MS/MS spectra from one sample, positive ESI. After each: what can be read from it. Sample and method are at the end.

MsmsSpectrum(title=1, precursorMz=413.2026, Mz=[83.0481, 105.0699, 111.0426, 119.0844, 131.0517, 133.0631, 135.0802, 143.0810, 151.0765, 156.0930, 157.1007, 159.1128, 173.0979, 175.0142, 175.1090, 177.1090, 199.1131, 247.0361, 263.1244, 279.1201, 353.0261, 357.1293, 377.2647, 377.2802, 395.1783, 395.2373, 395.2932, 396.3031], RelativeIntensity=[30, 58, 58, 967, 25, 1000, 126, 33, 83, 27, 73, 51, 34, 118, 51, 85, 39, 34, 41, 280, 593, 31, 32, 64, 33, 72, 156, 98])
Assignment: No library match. Formula: undetermined. By mass alone: 157.1007 C12H13+, 105.0699 C8H9+. Observed at 44 s.

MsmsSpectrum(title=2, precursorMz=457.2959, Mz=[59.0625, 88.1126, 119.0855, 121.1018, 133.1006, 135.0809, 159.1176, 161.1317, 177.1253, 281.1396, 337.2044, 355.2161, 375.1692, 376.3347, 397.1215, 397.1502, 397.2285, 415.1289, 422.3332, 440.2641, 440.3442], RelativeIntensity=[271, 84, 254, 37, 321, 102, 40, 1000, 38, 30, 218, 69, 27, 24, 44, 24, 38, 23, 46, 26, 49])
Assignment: Ion formula probably C28H41O5+. Observed at 57 s.
Peak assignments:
161.1317 C12H17+
159.1176 C12H15+
135.0809 C9H11O+
133.1006 C10H13+
119.0855 C9H11+

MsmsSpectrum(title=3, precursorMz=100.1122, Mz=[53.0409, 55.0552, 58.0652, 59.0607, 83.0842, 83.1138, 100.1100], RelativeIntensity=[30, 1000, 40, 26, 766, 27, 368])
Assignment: Composition C6H14N+; not identified further. Class: Organonitrogen compounds. A better scan would help confirm this. Observed at 5 s.
Peak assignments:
55.0552 C4H7+

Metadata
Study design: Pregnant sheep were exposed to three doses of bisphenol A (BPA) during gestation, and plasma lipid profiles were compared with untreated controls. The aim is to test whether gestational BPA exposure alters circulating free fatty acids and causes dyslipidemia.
Sample metadata: run type: pooled QC
Title: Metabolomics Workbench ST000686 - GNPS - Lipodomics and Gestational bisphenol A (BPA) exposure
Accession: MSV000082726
